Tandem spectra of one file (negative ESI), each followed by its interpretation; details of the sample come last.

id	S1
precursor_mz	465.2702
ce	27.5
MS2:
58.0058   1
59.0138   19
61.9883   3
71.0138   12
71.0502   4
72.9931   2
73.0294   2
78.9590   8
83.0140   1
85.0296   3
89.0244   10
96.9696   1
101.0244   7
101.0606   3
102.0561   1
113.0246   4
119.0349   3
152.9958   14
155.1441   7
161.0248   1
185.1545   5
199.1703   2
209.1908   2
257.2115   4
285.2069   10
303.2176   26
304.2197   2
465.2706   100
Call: The ion is C22H41O10-.
Peaks:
m/z 465.2706 C22H41O10- precursor
m/z 209.1908 C14H25O-
m/z 199.1703 C12H23O2-
m/z 185.1545 C11H21O2-
m/z 155.1441 C10H19O-
m/z 119.0349 C4H7O4-
m/z 113.0246 C5H5O3-
m/z 101.0606 C5H9O2-
m/z 101.0244 C4H5O3-
m/z 89.0244 C3H5O3-
m/z 85.0296 C4H5O2-
m/z 73.0294 C3H5O2-
m/z 72.9931 C2HO3-
m/z 71.0502 C4H7O-
m/z 71.0138 C3H3O2-
m/z 59.0138 C2H3O2-

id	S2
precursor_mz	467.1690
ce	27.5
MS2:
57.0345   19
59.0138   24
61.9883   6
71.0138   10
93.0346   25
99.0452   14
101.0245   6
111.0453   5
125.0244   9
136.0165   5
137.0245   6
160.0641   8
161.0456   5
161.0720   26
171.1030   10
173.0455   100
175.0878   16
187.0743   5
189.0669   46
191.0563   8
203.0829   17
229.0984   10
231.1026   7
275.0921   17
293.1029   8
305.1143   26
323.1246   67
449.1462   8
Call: Best ion formula, uncertain: C21H27N2O10-.
Peaks:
m/z 231.1026 C14H15O3-
m/z 229.0984 C13H13N2O2-
m/z 203.0829 C11H11N2O2-
m/z 191.0563 C7H11O6-
m/z 189.0669 C10H9N2O2-
m/z 175.0878 C10H11N2O-
m/z 173.0455 C7H9O5-
m/z 171.1030 C9H15O3-
m/z 161.0720 C9H9N2O-
m/z 161.0456 C6H9O5-
m/z 137.0245 C7H5O3-
m/z 125.0244 C6H5O3-
m/z 111.0453 C6H7O2-
m/z 101.0245 C4H5O3-
m/z 99.0452 C5H7O2-
m/z 93.0346 C6H5O-
m/z 71.0138 C3H3O2-
m/z 59.0138 C2H3O2-
m/z 57.0345 C3H5O-

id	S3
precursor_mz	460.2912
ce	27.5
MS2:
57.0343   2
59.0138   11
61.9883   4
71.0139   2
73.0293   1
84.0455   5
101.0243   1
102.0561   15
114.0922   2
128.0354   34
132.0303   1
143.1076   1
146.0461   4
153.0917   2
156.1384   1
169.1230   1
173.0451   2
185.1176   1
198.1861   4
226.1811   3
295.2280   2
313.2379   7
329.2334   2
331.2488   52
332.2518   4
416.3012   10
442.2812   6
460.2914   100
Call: The ion is C23H42NO8-.

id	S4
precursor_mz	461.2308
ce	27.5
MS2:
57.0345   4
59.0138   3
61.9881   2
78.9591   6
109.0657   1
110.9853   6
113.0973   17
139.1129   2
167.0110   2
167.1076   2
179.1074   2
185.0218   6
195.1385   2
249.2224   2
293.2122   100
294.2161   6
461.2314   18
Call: C22H38O8P-; most likely C22H39O8P as [M-H]-. No structure assigned.

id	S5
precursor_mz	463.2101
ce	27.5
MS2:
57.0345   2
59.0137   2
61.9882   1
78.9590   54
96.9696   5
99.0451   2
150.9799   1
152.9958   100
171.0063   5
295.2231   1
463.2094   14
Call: C21H36O9P-; most likely C21H37O9P as [M-H]-. No structure assigned.
Peaks:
m/z 463.2094 C21H36O9P- precursor
m/z 171.0063 C3H8O6P-
m/z 152.9958 C3H6O5P-
m/z 96.9696 H2O4P-
m/z 78.9590 O3P-

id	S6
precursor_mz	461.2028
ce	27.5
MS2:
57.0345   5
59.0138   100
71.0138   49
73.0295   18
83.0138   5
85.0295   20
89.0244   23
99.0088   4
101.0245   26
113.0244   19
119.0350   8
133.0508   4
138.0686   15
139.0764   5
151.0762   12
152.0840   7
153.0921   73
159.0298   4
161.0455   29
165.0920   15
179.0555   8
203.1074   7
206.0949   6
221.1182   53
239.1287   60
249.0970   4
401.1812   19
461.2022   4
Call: C21H33O11-; most likely C19H30O9 as [M+CH3COO]-. No structure assigned.
Peaks:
m/z 461.2022 C21H33O11- precursor
m/z 239.1287 C13H19O4-
m/z 221.1182 C13H17O3-
m/z 165.0920 C10H13O2-
m/z 161.0455 C6H9O5-
m/z 153.0921 C9H13O2-
m/z 151.0762 C9H11O2-
m/z 139.0764 C8H11O2-
m/z 138.0686 C8H10O2-•
m/z 119.0350 C4H7O4-
m/z 113.0244 C5H5O3-
m/z 101.0245 C4H5O3-
m/z 99.0088 C4H3O3-
m/z 89.0244 C3H5O3-
m/z 85.0295 C4H5O2-
m/z 83.0138 C4H3O2-
m/z 73.0295 C3H5O2-
m/z 71.0138 C3H3O2-
m/z 59.0138 C2H3O2-
m/z 57.0345 C3H5O-

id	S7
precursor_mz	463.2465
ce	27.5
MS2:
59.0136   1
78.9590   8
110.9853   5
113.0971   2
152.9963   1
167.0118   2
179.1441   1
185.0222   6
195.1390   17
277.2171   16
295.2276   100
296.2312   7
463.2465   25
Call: C22H40O8P-; most likely C22H41O8P as [M-H]-. No structure assigned.

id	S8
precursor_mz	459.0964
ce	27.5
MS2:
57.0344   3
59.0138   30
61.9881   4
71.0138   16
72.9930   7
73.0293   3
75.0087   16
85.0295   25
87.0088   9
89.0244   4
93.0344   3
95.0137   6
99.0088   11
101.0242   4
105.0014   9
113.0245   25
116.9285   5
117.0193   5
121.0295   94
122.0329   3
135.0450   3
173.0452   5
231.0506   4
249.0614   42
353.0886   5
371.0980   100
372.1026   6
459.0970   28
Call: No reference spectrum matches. No confident formula. By mass alone: 121.0295 C7H5O2-, 113.0245 C5H5O3-, 99.0088 C4H3O3-, 95.0137 C5H3O2-, 87.0088 C3H3O3-, 85.0295 C4H5O2-, 75.0087 C2H3O3-, 72.9930 C2HO3-, 71.0138 C3H3O2-, 59.0138 C2H3O2-.

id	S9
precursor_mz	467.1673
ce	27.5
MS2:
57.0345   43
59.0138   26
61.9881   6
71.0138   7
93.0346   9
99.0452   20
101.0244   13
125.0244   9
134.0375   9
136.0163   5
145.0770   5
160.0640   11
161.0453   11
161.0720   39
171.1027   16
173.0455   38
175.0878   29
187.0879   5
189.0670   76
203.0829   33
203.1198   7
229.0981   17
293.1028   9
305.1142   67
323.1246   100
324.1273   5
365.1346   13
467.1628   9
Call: Best ion formula, uncertain: C21H27N2O10-.
Peaks:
m/z 365.1346 C14H23NO10-•
m/z 229.0981 C13H13N2O2-
m/z 203.1198 C12H15N2O-
m/z 203.0829 C11H11N2O2-
m/z 189.0670 C10H9N2O2-
m/z 187.0879 C11H11N2O-
m/z 175.0878 C10H11N2O-
m/z 173.0455 C7H9O5-
m/z 171.1027 C9H15O3-
m/z 161.0720 C9H9N2O-
m/z 161.0453 C6H9O5-
m/z 160.0640 C9H8N2O-•
m/z 145.0770 C9H9N2-
m/z 125.0244 C6H5O3-
m/z 101.0244 C4H5O3-
m/z 99.0452 C5H7O2-
m/z 93.0346 C6H5O-
m/z 71.0138 C3H3O2-
m/z 59.0138 C2H3O2-
m/z 57.0345 C3H5O-

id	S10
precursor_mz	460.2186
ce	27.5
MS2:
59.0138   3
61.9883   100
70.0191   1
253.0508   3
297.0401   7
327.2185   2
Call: Best ion formula, uncertain: C21H34NO10-.

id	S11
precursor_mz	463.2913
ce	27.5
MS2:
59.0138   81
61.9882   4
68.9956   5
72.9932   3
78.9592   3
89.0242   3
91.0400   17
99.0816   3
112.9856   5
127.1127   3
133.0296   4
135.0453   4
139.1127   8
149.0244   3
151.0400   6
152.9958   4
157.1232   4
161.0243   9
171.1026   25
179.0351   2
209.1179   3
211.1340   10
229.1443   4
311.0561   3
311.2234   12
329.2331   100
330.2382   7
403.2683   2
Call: Best ion formula, uncertain: C23H43O9-.
Peaks:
m/z 311.2234 C18H31O4-
m/z 211.1340 C12H19O3-
m/z 171.1026 C9H15O3-
m/z 161.0243 C9H5O3-
m/z 151.0400 C8H7O3-
m/z 139.1127 C9H15O-
m/z 91.0400 C3H7O3-
m/z 59.0138 C2H3O2-

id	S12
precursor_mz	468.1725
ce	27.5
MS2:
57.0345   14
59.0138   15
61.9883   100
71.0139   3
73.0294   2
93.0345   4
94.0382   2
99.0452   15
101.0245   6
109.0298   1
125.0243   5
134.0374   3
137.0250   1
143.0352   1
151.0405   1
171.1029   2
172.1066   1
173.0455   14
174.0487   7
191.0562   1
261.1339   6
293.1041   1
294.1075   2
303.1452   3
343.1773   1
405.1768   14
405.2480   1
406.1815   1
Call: Best ion formula, uncertain: C18H30NO13-.
Peaks:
m/z 173.0455 C7H9O5-
m/z 125.0243 C6H5O3-
m/z 101.0245 C4H5O3-
m/z 99.0452 C5H7O2-
m/z 93.0345 C6H5O-
m/z 59.0138 C2H3O2-
m/z 57.0345 C3H5O-

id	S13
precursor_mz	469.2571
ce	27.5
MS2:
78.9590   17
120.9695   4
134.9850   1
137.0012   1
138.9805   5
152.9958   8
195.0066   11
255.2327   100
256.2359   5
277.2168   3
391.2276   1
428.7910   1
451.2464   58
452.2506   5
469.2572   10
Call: C21H42O9P-; most likely C21H43O9P as [M-H]-. No structure assigned.

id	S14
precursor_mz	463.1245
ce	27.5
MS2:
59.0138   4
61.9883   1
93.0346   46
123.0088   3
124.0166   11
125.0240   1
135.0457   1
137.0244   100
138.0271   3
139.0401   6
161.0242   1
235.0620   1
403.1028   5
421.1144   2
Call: Best ion formula, uncertain: C22H23O11-.
Peaks:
m/z 139.0401 C7H7O3-
m/z 137.0244 C7H5O3-
m/z 124.0166 C6H4O3-•
m/z 93.0346 C6H5O-

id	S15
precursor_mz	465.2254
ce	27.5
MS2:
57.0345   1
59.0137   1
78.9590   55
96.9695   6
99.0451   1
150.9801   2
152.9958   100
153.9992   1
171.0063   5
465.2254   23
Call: Probably LPA 18:2;O2, C21H39O9P, as [M-H]-.
Peaks:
m/z 465.2254 C21H38O9P- precursor
m/z 171.0063 C3H8O6P-
m/z 152.9958 C3H6O5P-
m/z 96.9695 H2O4P-
m/z 78.9590 O3P-

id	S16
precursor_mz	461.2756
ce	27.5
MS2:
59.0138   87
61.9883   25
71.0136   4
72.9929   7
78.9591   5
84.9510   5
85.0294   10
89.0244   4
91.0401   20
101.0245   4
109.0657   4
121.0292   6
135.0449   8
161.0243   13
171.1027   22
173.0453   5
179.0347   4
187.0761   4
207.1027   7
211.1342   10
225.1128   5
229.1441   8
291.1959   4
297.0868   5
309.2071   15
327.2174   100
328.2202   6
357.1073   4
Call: Best ion formula, uncertain: C23H41O9-.
Peaks:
m/z 211.1342 C12H19O3-
m/z 207.1027 C12H15O3-
m/z 173.0453 C7H9O5-
m/z 171.1027 C9H15O3-
m/z 161.0243 C9H5O3-
m/z 135.0449 C8H7O2-
m/z 121.0292 C7H5O2-
m/z 109.0657 C7H9O-
m/z 101.0245 C4H5O3-
m/z 91.0401 C3H7O3-
m/z 85.0294 C4H5O2-
m/z 72.9929 C2HO3-
m/z 59.0138 C2H3O2-

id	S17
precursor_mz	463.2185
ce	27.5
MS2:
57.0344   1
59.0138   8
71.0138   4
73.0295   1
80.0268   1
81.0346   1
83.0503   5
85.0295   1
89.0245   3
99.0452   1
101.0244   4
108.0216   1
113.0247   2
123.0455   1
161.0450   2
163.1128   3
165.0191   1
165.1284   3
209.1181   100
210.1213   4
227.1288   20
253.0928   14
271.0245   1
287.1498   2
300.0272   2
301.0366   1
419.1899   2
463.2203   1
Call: C21H35O11-; most likely C21H36O11 as [M-H]-. No structure assigned.
Peaks:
m/z 463.2203 C21H35O11- precursor
m/z 227.1288 C12H19O4-
m/z 209.1181 C12H17O3-
m/z 83.0503 C5H7O-
m/z 71.0138 C3H3O2-
m/z 59.0138 C2H3O2-

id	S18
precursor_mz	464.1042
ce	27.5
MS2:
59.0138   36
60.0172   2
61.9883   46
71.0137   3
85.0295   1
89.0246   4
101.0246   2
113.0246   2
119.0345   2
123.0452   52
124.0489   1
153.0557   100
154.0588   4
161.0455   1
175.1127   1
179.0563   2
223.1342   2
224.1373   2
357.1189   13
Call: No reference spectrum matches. No confident formula. By mass alone: 123.0452 C7H7O2-, 59.0138 C2H3O2-.

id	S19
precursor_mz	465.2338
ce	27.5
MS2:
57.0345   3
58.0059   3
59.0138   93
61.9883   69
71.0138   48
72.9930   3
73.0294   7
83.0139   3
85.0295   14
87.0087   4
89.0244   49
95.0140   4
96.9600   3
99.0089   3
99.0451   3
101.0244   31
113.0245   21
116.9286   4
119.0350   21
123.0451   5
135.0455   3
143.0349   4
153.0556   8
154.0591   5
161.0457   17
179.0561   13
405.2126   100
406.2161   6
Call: The ion is C21H37O11-.
Peaks:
m/z 179.0561 C6H11O6-
m/z 161.0457 C6H9O5-
m/z 153.0556 C8H9O3-
m/z 143.0349 C6H7O4-
m/z 123.0451 C7H7O2-
m/z 119.0350 C4H7O4-
m/z 113.0245 C5H5O3-
m/z 101.0244 C4H5O3-
m/z 89.0244 C3H5O3-
m/z 87.0087 C3H3O3-
m/z 85.0295 C4H5O2-
m/z 73.0294 C3H5O2-
m/z 71.0138 C3H3O2-
m/z 59.0138 C2H3O2-

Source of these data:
Organism listed for the study: Canna indica
Instrument: Q Exactive
Data set: Reference metabolome of Canna indica, several tissues, redundant spectra removed
